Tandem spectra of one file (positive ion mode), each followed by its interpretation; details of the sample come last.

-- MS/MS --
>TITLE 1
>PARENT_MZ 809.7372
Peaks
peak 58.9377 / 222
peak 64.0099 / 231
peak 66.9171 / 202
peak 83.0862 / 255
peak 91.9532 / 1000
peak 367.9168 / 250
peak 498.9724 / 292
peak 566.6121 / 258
Tentative composition C49H97N2O6+. This ion alone may not settle the call. Some main peaks are unassigned, so the spectrum may be mixed. Retention time: 1199 s. Collision energy 27.5.

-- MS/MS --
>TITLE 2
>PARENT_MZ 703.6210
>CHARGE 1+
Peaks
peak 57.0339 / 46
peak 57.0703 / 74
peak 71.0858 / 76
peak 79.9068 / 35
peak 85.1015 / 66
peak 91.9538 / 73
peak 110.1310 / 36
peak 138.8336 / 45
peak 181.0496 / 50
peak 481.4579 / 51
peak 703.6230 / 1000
Tentative composition C43H84NaO5+. This ion alone may not settle the call. Retention time: 1201 s. Collision energy 27.5.

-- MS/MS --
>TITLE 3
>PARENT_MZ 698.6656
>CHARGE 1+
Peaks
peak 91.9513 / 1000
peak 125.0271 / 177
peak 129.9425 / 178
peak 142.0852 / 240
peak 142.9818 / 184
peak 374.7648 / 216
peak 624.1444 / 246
Likely inorganic or metal-containing ion. Retention time: 1201 s. Collision energy 27.5.

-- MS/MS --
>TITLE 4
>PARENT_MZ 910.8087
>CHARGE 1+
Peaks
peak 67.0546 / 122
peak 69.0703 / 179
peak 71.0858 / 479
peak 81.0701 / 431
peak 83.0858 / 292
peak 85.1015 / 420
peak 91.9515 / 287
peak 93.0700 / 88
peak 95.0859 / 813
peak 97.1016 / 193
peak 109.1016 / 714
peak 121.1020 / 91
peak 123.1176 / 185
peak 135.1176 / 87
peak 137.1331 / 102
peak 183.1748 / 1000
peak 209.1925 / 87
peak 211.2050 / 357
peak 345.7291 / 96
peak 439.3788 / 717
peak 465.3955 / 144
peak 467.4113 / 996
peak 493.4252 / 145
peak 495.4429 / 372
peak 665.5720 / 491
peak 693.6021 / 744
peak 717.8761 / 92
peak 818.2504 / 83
Tentative composition C55H108NO8+. Retention time: 1201 s. Collision energy 27.5.
Peaks: 67.0546: C5H7+; 69.0703: C5H9+; 71.0858: C5H11+; 81.0701: C6H9+; 83.0858: C6H11+; 85.1015: C6H13+; 93.0700: C7H9+; 95.0859: C7H11+; 97.1016: C7H13+; 109.1016: C8H13+; 121.1020: C9H13+; 123.1176: C9H15+; 135.1176: C10H15+; 137.1331: C10H17+; 183.1748: C12H23O+; 209.1925: C14H25O+; 211.2050: C14H27O+; 439.3788: C27H51O4+; 465.3955: C29H53O4+; 467.4113: C29H55O4+; 493.4252: C31H57O4+; 495.4429: C31H59O4+; 665.5720: C41H77O6+; 693.6021: C43H81O6+

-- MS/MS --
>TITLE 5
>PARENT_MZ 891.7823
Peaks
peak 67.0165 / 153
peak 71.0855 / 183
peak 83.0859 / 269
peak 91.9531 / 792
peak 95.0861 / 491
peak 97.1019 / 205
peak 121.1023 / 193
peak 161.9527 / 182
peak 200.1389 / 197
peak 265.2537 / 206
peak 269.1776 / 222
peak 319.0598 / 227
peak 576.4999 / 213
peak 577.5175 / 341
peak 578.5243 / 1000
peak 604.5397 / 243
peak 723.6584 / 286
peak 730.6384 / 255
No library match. No formula scored well. Fragments with one fitting formula: 121.1023 C9H13+, 97.1019 C7H13+, 95.0861 C7H11+, 83.0859 C6H11+, 71.0855 C5H11+. The spectrum may be mixed. Retention time: 1202 s. Collision energy 27.5.

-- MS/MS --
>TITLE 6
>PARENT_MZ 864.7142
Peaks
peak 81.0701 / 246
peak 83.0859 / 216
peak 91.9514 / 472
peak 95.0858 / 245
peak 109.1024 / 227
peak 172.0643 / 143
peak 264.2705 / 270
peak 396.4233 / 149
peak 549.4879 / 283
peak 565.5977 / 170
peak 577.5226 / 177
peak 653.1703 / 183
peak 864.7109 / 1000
Tentative composition C54H96NaO6+. Class: Glycerolipids. The selected precursor is its M+1 isotope peak. Retention time: 1205 s. Collision energy 27.5.

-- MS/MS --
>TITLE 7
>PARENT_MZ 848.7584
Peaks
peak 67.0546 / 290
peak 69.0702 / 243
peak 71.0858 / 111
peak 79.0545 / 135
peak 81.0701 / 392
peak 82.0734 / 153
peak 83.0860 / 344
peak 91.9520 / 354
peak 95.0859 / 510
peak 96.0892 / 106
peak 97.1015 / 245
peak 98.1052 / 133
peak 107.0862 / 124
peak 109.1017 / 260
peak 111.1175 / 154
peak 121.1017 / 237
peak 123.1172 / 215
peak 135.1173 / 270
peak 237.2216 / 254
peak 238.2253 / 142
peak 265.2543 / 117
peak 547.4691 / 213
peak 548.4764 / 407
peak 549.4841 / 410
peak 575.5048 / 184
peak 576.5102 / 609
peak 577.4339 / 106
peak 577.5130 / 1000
Tentative composition C53H100NO6+. The selected precursor is its M+2 isotope peak. Retention time: 1207 s. Collision energy 27.5.

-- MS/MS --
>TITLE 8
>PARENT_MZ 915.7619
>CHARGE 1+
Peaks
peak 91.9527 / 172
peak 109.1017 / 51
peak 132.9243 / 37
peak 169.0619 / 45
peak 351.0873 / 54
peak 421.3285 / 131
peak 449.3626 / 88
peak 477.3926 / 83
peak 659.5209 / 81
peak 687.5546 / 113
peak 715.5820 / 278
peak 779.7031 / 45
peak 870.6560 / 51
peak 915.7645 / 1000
Tentative composition C55H104NaO8+. Retention time: 1209 s. Collision energy 27.5.
Peaks: 109.1017: C8H13+; 421.3285: C24H46NaO4+; 659.5209: C39H72NaO6+; 687.5546: C41H76NaO6+; 715.5820: C43H80NaO6+; 915.7645: precursor

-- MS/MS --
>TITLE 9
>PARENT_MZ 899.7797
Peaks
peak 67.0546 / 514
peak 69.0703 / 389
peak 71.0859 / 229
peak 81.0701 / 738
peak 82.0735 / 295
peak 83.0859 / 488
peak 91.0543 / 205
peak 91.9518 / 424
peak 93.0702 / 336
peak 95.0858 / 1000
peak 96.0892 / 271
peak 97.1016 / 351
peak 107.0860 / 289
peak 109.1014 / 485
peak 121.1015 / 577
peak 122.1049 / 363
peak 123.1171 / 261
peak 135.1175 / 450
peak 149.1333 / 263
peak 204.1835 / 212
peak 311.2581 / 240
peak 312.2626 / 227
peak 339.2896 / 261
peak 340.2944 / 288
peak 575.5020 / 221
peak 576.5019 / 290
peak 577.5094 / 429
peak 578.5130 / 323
Tentative composition C56H103N2O6+. This ion alone may not settle the call. Retention time: 1209 s. Collision energy 27.5.
Peaks: 67.0546: C5H7+; 69.0703: C5H9+; 71.0859: C5H11+; 81.0701: C6H9+; 83.0859: C6H11+; 91.0543: C7H7+; 93.0702: C7H9+; 95.0858: C7H11+; 97.1016: C7H13+; 107.0860: C8H11+; 109.1014: C8H13+; 121.1015: C9H13+; 123.1171: C9H15+; 135.1175: C10H15+; 149.1333: C11H17+; 311.2581: C19H35O3+; 339.2896: C21H39O3+; 576.5019: C36H66NO4+; 578.5130: C36H68NO4+

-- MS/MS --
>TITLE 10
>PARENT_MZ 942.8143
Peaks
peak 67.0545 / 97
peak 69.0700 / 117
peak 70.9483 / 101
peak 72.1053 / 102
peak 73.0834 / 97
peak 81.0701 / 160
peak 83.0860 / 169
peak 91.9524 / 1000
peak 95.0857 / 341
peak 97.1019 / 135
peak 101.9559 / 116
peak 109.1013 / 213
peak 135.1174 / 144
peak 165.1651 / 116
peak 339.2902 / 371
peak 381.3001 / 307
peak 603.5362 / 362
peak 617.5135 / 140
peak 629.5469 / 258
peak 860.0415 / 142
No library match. No formula scored well. Fragments with one fitting formula: 165.1651 C12H21+, 135.1174 C10H15+, 109.1013 C8H13+, 97.1019 C7H13+, 95.0857 C7H11+, 83.0860 C6H11+, 81.0701 C6H9+, 69.0700 C5H9+, 67.0545 C5H7+. Retention time: 1210 s. Collision energy 27.5.

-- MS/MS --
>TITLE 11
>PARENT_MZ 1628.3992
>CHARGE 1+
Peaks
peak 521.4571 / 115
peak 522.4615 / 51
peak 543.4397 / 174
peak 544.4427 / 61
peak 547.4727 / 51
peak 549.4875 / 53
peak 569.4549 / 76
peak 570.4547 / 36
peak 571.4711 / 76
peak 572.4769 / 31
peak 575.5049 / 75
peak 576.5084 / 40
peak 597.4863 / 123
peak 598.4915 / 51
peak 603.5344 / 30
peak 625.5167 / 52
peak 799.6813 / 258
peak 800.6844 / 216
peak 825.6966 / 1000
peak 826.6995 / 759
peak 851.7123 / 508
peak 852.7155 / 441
Tentative composition C102H188NaO12+. This ion alone may not settle the call. Some main peaks are unassigned, so the spectrum may be mixed. Retention time: 1213 s. Collision energy 27.5.

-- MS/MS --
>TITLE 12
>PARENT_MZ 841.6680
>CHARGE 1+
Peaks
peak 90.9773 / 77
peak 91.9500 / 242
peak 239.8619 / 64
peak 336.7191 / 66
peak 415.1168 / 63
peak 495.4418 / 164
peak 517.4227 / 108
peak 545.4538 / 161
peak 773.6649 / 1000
Tentative composition C51H94KO6+. Retention time: 1213 s. Collision energy 27.5.
Peaks: 495.4418: C31H59O4+; 517.4227: C33H57O4+; 545.4538: C35H61O4+

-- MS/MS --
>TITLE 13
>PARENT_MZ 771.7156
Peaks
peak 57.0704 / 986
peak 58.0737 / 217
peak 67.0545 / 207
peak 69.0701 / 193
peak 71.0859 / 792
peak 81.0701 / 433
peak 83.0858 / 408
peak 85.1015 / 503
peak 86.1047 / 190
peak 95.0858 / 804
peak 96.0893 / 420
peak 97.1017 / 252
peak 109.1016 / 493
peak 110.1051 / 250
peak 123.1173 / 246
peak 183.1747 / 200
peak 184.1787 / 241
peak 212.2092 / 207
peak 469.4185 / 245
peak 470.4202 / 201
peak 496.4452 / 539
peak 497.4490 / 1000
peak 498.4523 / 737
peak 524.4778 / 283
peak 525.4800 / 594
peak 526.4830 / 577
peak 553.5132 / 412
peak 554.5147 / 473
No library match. No formula scored well. Fragments with one fitting formula: 123.1173 C9H15+, 109.1016 C8H13+, 97.1017 C7H13+, 95.0858 C7H11+, 85.1015 C6H13+, 83.0858 C6H11+, 81.0701 C6H9+, 71.0859 C5H11+, 69.0701 C5H9+, 67.0545 C5H7+, 57.0704 C4H9+. Retention time: 1215 s. Collision energy 27.5.

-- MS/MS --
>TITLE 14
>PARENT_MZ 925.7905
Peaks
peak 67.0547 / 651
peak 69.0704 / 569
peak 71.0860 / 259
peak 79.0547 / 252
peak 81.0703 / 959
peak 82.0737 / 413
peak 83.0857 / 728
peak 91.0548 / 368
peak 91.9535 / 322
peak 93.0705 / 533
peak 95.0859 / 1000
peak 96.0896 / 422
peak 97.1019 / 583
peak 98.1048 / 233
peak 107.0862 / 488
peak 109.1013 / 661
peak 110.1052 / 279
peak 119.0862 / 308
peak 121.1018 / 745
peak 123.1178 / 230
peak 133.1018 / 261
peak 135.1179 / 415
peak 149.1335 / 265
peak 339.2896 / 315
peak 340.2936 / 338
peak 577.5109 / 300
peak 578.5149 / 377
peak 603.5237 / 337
Tentative composition C58H105N2O6+. This ion alone may not settle the call. Retention time: 1216 s. Collision energy 27.5.
Peaks: 67.0547: C5H7+; 69.0704: C5H9+; 71.0860: C5H11+; 79.0547: C6H7+; 81.0703: C6H9+; 83.0857: C6H11+; 91.0548: C7H7+; 93.0705: C7H9+; 95.0859: C7H11+; 97.1019: C7H13+; 107.0862: C8H11+; 109.1013: C8H13+; 119.0862: C9H11+; 121.1018: C9H13+; 123.1178: C9H15+; 133.1018: C10H13+; 135.1179: C10H15+; 149.1335: C11H17+; 339.2896: C21H39O3+; 577.5109: C39H65N2O+; 578.5149: C36H68NO4+

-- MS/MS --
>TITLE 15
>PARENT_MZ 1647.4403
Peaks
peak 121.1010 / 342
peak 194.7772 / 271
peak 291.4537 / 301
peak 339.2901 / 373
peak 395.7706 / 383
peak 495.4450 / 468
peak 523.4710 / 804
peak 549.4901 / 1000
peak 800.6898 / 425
Composition C104H192NO12+; not identified further. This ion alone may not settle the call. Some main peaks are unassigned, so the spectrum may be mixed. Retention time: 1216 s. Collision energy 27.5.

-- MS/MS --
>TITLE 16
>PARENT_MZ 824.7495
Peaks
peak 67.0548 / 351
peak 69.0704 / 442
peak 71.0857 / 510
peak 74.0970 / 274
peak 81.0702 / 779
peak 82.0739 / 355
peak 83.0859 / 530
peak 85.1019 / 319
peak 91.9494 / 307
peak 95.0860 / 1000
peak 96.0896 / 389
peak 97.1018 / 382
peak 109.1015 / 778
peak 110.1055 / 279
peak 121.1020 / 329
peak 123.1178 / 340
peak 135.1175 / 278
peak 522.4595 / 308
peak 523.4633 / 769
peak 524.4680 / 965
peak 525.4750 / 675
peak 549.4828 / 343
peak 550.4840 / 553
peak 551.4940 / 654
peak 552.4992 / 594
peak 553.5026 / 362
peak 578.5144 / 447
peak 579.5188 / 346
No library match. No formula scored well. Fragments with one fitting formula: 135.1175 C10H15+, 123.1178 C9H15+, 121.1020 C9H13+, 109.1015 C8H13+, 97.1018 C7H13+, 95.0860 C7H11+, 85.1019 C6H13+, 83.0859 C6H11+, 81.0702 C6H9+, 74.0970 C4H12N+, 71.0857 C5H11+, 69.0704 C5H9+, 67.0548 C5H7+. Retention time: 1218 s. Collision energy 27.5.

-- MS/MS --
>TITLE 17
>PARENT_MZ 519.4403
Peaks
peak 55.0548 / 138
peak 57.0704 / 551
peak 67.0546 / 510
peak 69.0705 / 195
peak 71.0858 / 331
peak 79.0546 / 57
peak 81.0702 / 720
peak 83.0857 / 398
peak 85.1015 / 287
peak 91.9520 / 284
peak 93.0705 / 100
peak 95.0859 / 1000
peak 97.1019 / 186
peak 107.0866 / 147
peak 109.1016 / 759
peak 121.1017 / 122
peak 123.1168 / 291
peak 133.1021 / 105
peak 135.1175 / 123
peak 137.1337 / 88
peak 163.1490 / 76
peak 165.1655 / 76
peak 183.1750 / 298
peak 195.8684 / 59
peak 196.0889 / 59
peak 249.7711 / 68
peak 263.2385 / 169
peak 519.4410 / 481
Tentative composition C33H59O4+. Retention time: 1223 s. Collision energy 27.5.
Peaks: 55.0548: C4H7+; 57.0704: C4H9+; 67.0546: C5H7+; 69.0705: C5H9+; 71.0858: C5H11+; 79.0546: C6H7+; 81.0702: C6H9+; 83.0857: C6H11+; 85.1015: C6H13+; 93.0705: C7H9+; 95.0859: C7H11+; 97.1019: C7H13+; 107.0866: C8H11+; 109.1016: C8H13+; 121.1017: C9H13+; 123.1168: C9H15+; 133.1021: C10H13+; 135.1175: C10H15+; 137.1337: C10H17+; 163.1490: C12H19+; 165.1655: C12H21+; 183.1750: C12H23O+; 263.2385: C18H31O+; 519.4410: precursor

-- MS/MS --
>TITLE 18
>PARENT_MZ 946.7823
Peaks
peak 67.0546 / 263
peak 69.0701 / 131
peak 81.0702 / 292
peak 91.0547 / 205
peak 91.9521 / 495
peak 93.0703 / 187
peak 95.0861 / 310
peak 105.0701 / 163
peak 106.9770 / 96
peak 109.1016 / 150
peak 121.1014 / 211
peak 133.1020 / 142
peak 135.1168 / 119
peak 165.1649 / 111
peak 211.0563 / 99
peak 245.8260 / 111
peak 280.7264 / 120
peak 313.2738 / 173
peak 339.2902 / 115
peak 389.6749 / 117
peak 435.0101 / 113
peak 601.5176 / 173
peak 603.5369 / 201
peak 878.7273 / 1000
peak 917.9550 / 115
Tentative composition C61H104NO6+. Class: Glycerolipids. Retention time: 1224 s. Collision energy 27.5.
Peaks: 67.0546: C5H7+; 69.0701: C5H9+; 81.0702: C6H9+; 91.0547: C7H7+; 93.0703: C7H9+; 95.0861: C7H11+; 105.0701: C8H9+; 109.1016: C8H13+; 121.1014: C9H13+; 133.1020: C10H13+; 135.1168: C10H15+; 165.1649: C12H21+; 313.2738: C19H37O3+; 339.2902: C21H39O3+; 601.5176: C39H69O4+; 603.5369: C39H71O4+; 878.7273: C56H96NO6+ (loss of C5H8)

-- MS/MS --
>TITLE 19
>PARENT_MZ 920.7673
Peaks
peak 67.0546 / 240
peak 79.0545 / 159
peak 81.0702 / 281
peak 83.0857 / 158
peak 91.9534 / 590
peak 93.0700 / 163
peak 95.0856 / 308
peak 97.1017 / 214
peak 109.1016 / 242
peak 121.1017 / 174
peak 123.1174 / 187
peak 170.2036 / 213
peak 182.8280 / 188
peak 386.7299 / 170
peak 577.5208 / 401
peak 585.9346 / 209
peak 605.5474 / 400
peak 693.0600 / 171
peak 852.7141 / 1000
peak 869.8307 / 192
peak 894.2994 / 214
Composition C57H103NNaO6+; not identified further. This ion alone may not settle the call. The spectrum may be mixed. Retention time: 1226 s. Collision energy 27.5.
Peaks: 67.0546: C5H7+; 79.0545: C6H7+; 81.0702: C6H9+; 83.0857: C6H11+; 93.0700: C7H9+; 95.0856: C7H11+; 97.1017: C7H13+; 109.1016: C8H13+; 121.1017: C9H13+; 123.1174: C9H15+

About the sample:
Source: Mus musculus
Instrument: Thermo Q Exactive Orbitrap
Study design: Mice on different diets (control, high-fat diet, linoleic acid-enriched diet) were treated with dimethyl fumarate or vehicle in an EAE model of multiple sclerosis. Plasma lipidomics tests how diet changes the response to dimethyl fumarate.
This injection: material: blood plasma; medium: linoleic acid-enriched diet; treatment: vehicle; diet: LA; chromatography: Reversed phase; Thermo Acclaim C30 (150 x 2.1mm,3um)
Title: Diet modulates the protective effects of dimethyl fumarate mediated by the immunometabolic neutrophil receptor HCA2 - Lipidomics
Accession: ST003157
